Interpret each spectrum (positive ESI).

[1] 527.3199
55.0545 6 C4H7+
59.0494 100 C3H7O+
67.0543 4 C5H7+
71.0492 9 C4H7O+
79.0541 4 C6H7+
81.0699 9 C6H9+
83.0491 16 C5H7O+
85.0648 7 C5H9O+
93.0699 9 C7H9+
95.0490 9 C6H7O+
95.0854 9 C7H11+
97.0648 8 C6H9O+
97.1012 4 C7H13+
99.0440 17 C5H7O2+
99.0804 6 C6H11O+
101.0598 4 C5H9O2+
105.0700 5 C8H9+
107.0854 12 C8H11+
109.0648 21 C7H9O+
109.1012 4 C8H13+
111.0804 7 C7H11O+
119.0855 5 C9H11+
121.1011 7 C9H13+
123.0804 9 C8H11O+
125.0961 13 C8H13O+
127.0752 8 C7H11O2+
131.0854 5 C10H11+
133.1010 5 C10H13+
135.0804 4 C9H11O+
143.1067 5 C8H15O2+
145.1008 4 C11H13+
147.1168 4 C11H15+
149.0960 6 C10H13O+
153.0909 5 C9H13O2+
165.0910 5 C10H13O2+
167.1068 5 C10H15O2+
Assignment: Best ion formula, uncertain: C28H47O9+. RT = 5.1 min

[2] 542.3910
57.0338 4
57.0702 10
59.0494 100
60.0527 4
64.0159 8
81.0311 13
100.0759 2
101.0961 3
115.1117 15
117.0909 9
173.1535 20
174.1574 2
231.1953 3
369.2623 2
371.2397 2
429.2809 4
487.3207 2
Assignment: Low-mass fragments fit 173.1535 C10H21O2+, 117.0909 C6H13O2+, 115.1117 C7H15O+, 59.0494 C3H7O+, 57.0702 C4H9+. RT = 9.3 min

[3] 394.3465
57.0703 2 C4H9+
69.0700 1 C5H9+
71.0856 2 C5H11+
81.0700 2 C6H9+
83.0854 1
85.1012 1 C6H13+
89.0597 1
95.0855 2 C7H11+
109.1012 1 C8H13+
121.1011 1
123.1166 1
133.1012 1 C10H13+
134.0965 2 C9H12N+
145.1012 2 C11H13+
147.1166 1 C11H15+
157.1011 1
159.1168 2 C12H15+
173.1323 1
322.2527 24 C23H32N+ loss of C5H12
323.2561 11
394.3465 100 precursor
Assignment: [M+H]+ of C28H43N; best candidate, uncertain: DODPA, CC(C)(C)CC(C)(C)c1ccc(Nc2ccc(C(C)(C)CC(C)(C)C)cc2)cc1. RT = 9.9 min.
Ranked candidates for C28H43N [M+H]+: DODPA, CC(C)(C)CC(C)(C)c1ccc(Nc2ccc(C(C)(C)CC(C)(C)C)cc2)cc1 64%; none of these 36%

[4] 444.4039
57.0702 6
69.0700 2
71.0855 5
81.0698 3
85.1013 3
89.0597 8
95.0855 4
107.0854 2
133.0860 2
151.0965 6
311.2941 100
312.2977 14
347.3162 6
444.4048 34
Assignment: Ranked ion formulas (unconfirmed): C26H54NO4+ 0.79. Under C26H54NO4+: assigned ions: 347.3162 C20H43O4+, 311.2941 C20H39O2+, 151.0965 C6H15O4+, 71.0855 C5H11+, 57.0702 C4H9+. RT = 7.9 min

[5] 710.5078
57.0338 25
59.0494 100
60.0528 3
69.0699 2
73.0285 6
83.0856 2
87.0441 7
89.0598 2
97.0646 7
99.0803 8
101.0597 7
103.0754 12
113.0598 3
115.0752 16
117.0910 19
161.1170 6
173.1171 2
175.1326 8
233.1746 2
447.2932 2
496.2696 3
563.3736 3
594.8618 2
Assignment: Low-mass fragments fit 161.1170 C8H17O3+, 117.0910 C6H13O2+, 115.0752 C6H11O2+, 103.0754 C5H11O2+, 101.0597 C5H9O2+, 99.0803 C6H11O+, 97.0646 C6H9O+, 87.0441 C4H7O2+, 73.0285 C3H5O2+, 59.0494 C3H7O+, 57.0338 C3H5O+. RT = 11.0 min

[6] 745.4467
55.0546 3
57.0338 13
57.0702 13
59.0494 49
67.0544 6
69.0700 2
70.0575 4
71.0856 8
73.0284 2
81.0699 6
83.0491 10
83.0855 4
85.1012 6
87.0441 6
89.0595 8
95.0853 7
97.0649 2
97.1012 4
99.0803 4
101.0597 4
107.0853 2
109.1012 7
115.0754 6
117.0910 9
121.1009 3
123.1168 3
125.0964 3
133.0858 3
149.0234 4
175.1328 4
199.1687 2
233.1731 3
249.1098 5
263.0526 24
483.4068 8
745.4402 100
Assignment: Low-mass fragments fit 133.0858 C6H13O3+, 125.0964 C8H13O+, 123.1168 C9H15+, 121.1009 C9H13+, 117.0910 C6H13O2+, 115.0754 C6H11O2+, 109.1012 C8H13+, 101.0597 C5H9O2+, 99.0803 C6H11O+, 97.1012 C7H13+, 95.0853 C7H11+, 89.0595 C4H9O2+, 87.0441 C4H7O2+, 85.1012 C6H13+, 83.0855 C6H11+, 83.0491 C5H7O+, 81.0699 C6H9+, 71.0856 C5H11+, 67.0544 C5H7+, 59.0494 C3H7O+, 57.0702 C4H9+, 57.0338 C3H5O+, 55.0546 C4H7+. RT = 9.5 min

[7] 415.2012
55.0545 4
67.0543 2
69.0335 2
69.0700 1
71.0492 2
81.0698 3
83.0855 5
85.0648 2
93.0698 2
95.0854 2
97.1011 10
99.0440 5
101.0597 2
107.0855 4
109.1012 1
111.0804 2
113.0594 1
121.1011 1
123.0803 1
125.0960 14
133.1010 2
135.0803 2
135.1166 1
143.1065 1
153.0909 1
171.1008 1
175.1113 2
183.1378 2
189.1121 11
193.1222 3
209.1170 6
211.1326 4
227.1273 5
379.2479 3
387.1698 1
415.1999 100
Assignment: Low-mass fragments fit 143.1065 C8H15O2+, 135.1166 C10H15+, 135.0803 C9H11O+, 133.1010 C10H13+, 125.0960 C8H13O+, 123.0803 C8H11O+, 121.1011 C9H13+, 113.0594 C6H9O2+, 111.0804 C7H11O+, 109.1012 C8H13+, 107.0855 C8H11+, 101.0597 C5H9O2+, 99.0440 C5H7O2+, 97.1011 C7H13+, 95.0854 C7H11+, 93.0698 C7H9+, 85.0648 C5H9O+, 83.0855 C6H11+, 81.0698 C6H9+, 71.0492 C4H7O+, 69.0700 C5H9+, 69.0335 C4H5O+, 67.0543 C5H7+, 55.0545 C4H7+. Ranked ion formulas (unconfirmed): C18H31N4O5S+ 0.13. RT = 5.2 min

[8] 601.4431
59.0493 3
81.0698 3
89.0596 2
317.1718 100 C17H26NaO4+
318.1756 8
411.3620 4
412.3652 9
413.3693 3
601.4424 53 precursor
Assignment: Ion C35H62NaO6+, likely [M+Na]+ of C35H62O6; structure open. This ion alone may not settle the call. RT = 10.0 min

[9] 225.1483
69.0700 16 C5H9+ loss of C8H12O3
71.0491 20 C4H7O+ loss of C9H14O2
71.0857 16 C5H11+ loss of C8H10O3
81.0698 26 C6H9+ loss of C7H12O3
93.0698 20 C7H9+ loss of C6H12O3
95.0491 26 C6H7O+ loss of C7H14O2
95.0854 37 C7H11+ loss of C6H10O3
99.0440 44 C5H7O2+ loss of C8H14O
99.0802 20 C6H11O+ loss of C7H10O2
107.0854 21 C8H11+ loss of C5H10O3
109.0647 24 C7H9O+ loss of C6H12O2
109.1011 25 C8H13+ loss of C5H8O3
111.0804 15 C7H11O+ loss of C6H10O2
114.9562 29
115.9639 16
116.9719 18
117.9797 34
119.0855 21 C9H11+ loss of C4H10O3
121.1012 26 C9H13+ loss of C4H8O3
123.0440 19 C7H7O2+ loss of C6H14O
123.0803 33 C8H11O+ loss of C5H10O2
125.0960 19 C8H13O+ loss of C5H8O2
132.9666 25
137.0960 22 C9H13O+ loss of C4H8O2
139.9875 17
140.9957 27
147.1166 20 C11H15+ loss of C2H6O3
149.0961 36 C10H13O+ loss of C3H8O2
161.9694 100
165.1273 21 C11H17O+ loss of C2H4O2
167.1065 20 C10H15O2+ loss of C3H6O
184.9855 62
189.1272 20 C13H17O+ loss of 2 H2O
207.1022 17
207.1378 88 C13H19O2+ loss of H2O
225.1455 29
Assignment: The ion is C13H21O3+. RT = 6.3 min

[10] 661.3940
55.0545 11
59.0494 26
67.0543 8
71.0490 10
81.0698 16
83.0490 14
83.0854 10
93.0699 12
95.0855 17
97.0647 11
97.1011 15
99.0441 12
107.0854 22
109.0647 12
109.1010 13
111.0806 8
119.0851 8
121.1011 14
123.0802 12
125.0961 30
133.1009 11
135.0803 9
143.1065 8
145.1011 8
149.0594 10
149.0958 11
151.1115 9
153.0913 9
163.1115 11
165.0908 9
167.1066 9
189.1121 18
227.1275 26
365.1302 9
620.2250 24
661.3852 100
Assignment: Ranked ion formulas (unconfirmed): C37H57O10+ 0.75. If right, neutral C37H56O10, [M+H]+. Under C37H57O10+: assigned ions: 227.1275 C12H19O4+, 189.1121 C9H17O4+, 167.1066 C10H15O2+, 165.0908 C10H13O2+, 163.1115 C11H15O+, 153.0913 C9H13O2+, 151.1115 C10H15O+, 149.0958 C10H13O+, 149.0594 C9H9O2+, 145.1011 C11H13+, 143.1065 C8H15O2+, 135.0803 C9H11O+, 133.1009 C10H13+, 125.0961 C8H13O+, 123.0802 C8H11O+, 121.1011 C9H13+, 119.0851 C9H11+, 111.0806 C7H11O+, 109.1010 C8H13+, 109.0647 C7H9O+, 107.0854 C8H11+, 99.0441 C5H7O2+, 97.1011 C7H13+, 97.0647 C6H9O+, 95.0855 C7H11+, 93.0699 C7H9+, 83.0854 C6H11+, 83.0490 C5H7O+, 81.0698 C6H9+, 71.0490 C4H7O+, 67.0543 C5H7+, 59.0494 C3H7O+, 55.0545 C4H7+. RT = 6.0 min

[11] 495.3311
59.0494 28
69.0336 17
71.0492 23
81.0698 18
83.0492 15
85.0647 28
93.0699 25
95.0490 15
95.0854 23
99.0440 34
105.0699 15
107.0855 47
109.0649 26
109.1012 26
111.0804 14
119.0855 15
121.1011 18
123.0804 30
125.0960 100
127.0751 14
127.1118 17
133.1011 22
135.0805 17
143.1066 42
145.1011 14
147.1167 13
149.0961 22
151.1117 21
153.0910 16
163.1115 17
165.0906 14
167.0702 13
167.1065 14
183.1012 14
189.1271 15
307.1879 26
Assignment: Ranked ion formulas (unconfirmed): C28H47O7+ 0.88. Under C28H47O7+: main product ions: 189.1271 C13H17O+, 183.1012 C10H15O3+, 167.1065 C10H15O2+, 167.0702 C9H11O3+, 165.0906 C10H13O2+, 163.1115 C11H15O+, 153.0910 C9H13O2+, 151.1117 C10H15O+, 149.0961 C10H13O+, 147.1167 C11H15+, 145.1011 C11H13+, 143.1066 C8H15O2+, 135.0805 C9H11O+, 133.1011 C10H13+, 127.1118 C8H15O+, 127.0751 C7H11O2+, 125.0960 C8H13O+, 123.0804 C8H11O+, 121.1011 C9H13+, 119.0855 C9H11+, 111.0804 C7H11O+, 109.1012 C8H13+, 109.0649 C7H9O+, 107.0855 C8H11+, 105.0699 C8H9+, 99.0440 C5H7O2+, 95.0854 C7H11+, 95.0490 C6H7O+, 93.0699 C7H9+, 85.0647 C5H9O+, 83.0492 C5H7O+, 81.0698 C6H9+, 71.0492 C4H7O+, 69.0336 C4H5O+, 59.0494 C3H7O+. RT = 5.2 min

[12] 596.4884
57.0701 23 C4H9+
59.0494 90 C3H7O+
70.0626 19
71.0855 17 C5H11+
81.0698 6 C6H9+
83.0853 6 C6H11+
89.0597 9
95.0855 6 C7H11+
97.1010 6 C7H13+
107.0855 17 C8H11+
109.1010 6 C8H13+
111.0803 10 C7H11O+
115.1114 18 C7H15O+
121.1010 7 C9H13+
125.0960 23 C8H13O+
133.1008 17 C10H13+
137.0962 6 C9H13O+
139.0755 9 C8H11O2+
145.1009 8 C11H13+
149.0965 20 C10H13O+
151.1109 30 C10H15O+
153.0910 16 C9H13O2+
165.0908 5 C10H13O2+
167.1068 65 C10H15O2+
173.1534 10 C10H21O2+
177.0913 8 C11H13O2+
183.1018 22 C10H15O3+
195.1013 100 C11H15O3+
196.1052 6
213.1107 6
227.2011 49 C14H27O2+
241.2151 6 C15H29O2+
259.1690 22 C17H23O2+
277.1794 38 C17H25O3+
283.2634 6 C18H35O2+
295.1898 48 C17H27O4+
Assignment: Ion C35H66NO6+, likely [M+NH4]+ of C35H62O6; structure open. RT = 10.1 min

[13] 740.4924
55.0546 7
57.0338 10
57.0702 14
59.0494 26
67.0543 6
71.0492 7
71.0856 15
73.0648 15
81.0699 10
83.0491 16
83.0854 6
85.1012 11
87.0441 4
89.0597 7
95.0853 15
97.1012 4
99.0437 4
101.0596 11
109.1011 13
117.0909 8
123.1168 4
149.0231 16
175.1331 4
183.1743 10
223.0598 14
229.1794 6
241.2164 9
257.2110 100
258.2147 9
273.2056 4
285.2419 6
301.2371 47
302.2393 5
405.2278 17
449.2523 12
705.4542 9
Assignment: Low-mass fragments fit 117.0909 C6H13O2+, 109.1011 C8H13+, 101.0596 C5H9O2+, 95.0853 C7H11+, 89.0597 C4H9O2+, 85.1012 C6H13+, 83.0854 C6H11+, 83.0491 C5H7O+, 81.0699 C6H9+, 73.0648 C4H9O+, 71.0856 C5H11+, 71.0492 C4H7O+, 67.0543 C5H7+, 59.0494 C3H7O+, 57.0702 C4H9+, 57.0338 C3H5O+, 55.0546 C4H7+. Ranked ion formulas (unconfirmed): C40H70NO11+ 0.43. RT = 9.4 min

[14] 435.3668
55.0545 2
57.0701 31 C4H9+
69.0700 5 C5H9+
71.0856 35 C5H11+
73.0648 5 C4H9O+
81.0701 3
83.0854 5 C6H11+
85.1011 19 C6H13+
87.0440 5 C4H7O2+
89.0596 100
90.0628 3
93.0698 2
95.0854 4
97.1011 4 C7H13+
99.1168 3
107.0703 4
107.0852 2
109.1011 3
117.0909 2
121.1010 2
130.0863 8
133.0858 50
151.0963 3
177.1123 9
195.1232 3
239.1486 16 C10H23O6+ loss of C14H28
285.2787 2
417.3130 2
435.3698 3 precursor
Assignment: [M+H]+ of C24H50O6; a weak lead is CCCCCCCCCCCCCCOCCOCCOCCOCCOCCO or something close to it. Likely class: Organooxygen compounds. RT = 7.7 min.
Ranked candidates for C24H50O6 [M+H]+: CCCCCCCCCCCCCCOCCOCCOCCOCCOCCO 53%; none of these 47%

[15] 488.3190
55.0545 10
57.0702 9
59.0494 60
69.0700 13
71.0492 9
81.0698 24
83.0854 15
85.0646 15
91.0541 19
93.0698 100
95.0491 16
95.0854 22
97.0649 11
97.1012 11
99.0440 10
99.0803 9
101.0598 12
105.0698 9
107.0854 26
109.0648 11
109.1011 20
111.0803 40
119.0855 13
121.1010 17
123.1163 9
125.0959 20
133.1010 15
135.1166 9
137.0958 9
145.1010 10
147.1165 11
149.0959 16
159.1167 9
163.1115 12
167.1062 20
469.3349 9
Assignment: Ranked ion formulas (unconfirmed): C29H46NO3S+ 0.63; C23H47NNaO8+ 0.08. If right, neutral C29H45NO3S, [M+H]+. Under C29H46NO3S+: fragments: 167.1062 C10H15O2+, 163.1115 C11H15O+, 159.1167 C12H15+, 149.0959 C10H13O+, 147.1165 C11H15+, 145.1010 C11H13+, 137.0958 C9H13O+, 135.1166 C10H15+, 133.1010 C10H13+, 125.0959 C8H13O+, 123.1163 C9H15+, 121.1010 C9H13+, 119.0855 C9H11+, 111.0803 C7H11O+, 109.1011 C8H13+, 109.0648 C7H9O+, 107.0854 C8H11+, 105.0698 C8H9+, 101.0598 C5H9O2+, 99.0803 C6H11O+, 99.0440 C5H7O2+, 97.1012 C7H13+, 97.0649 C6H9O+, 95.0854 C7H11+, 95.0491 C6H7O+, 93.0698 C7H9+, 91.0541 C7H7+, 85.0646 C5H9O+, 83.0854 C6H11+, 81.0698 C6H9+, 71.0492 C4H7O+, 69.0700 C5H9+, 59.0494 C3H7O+, 57.0702 C4H9+, 55.0545 C4H7+. RT = 6.3 min

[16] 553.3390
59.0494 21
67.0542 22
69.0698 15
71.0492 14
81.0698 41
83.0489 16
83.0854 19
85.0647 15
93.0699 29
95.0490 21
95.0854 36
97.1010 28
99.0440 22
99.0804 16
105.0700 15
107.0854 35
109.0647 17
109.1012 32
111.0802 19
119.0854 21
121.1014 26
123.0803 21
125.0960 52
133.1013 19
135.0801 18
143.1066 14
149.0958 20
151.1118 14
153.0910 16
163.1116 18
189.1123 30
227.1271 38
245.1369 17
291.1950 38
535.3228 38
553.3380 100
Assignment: Low-mass fragments fit 163.1116 C11H15O+, 153.0910 C9H13O2+, 151.1118 C10H15O+, 149.0958 C10H13O+, 143.1066 C8H15O2+, 135.0801 C9H11O+, 133.1013 C10H13+, 125.0960 C8H13O+, 123.0803 C8H11O+, 121.1014 C9H13+, 119.0854 C9H11+, 111.0802 C7H11O+, 109.1012 C8H13+, 109.0647 C7H9O+, 107.0854 C8H11+, 105.0700 C8H9+, 99.0804 C6H11O+, 99.0440 C5H7O2+, 97.1010 C7H13+, 95.0854 C7H11+, 95.0490 C6H7O+, 93.0699 C7H9+, 85.0647 C5H9O+, 83.0854 C6H11+, 83.0489 C5H7O+, 81.0698 C6H9+, 71.0492 C4H7O+, 69.0698 C5H9+, 67.0542 C5H7+, 59.0494 C3H7O+. RT = 6.3 min

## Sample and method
Source given for the study: built environment
Acquired on: Q Exactive
Preparation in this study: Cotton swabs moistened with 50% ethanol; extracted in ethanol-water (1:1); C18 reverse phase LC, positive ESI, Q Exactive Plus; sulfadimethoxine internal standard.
Run details: method: C18 positive ESI Q Exactive Plus; material: wood surface swab; surface location: conference_room_table; setting: research building; extract: 50% ethanol
Data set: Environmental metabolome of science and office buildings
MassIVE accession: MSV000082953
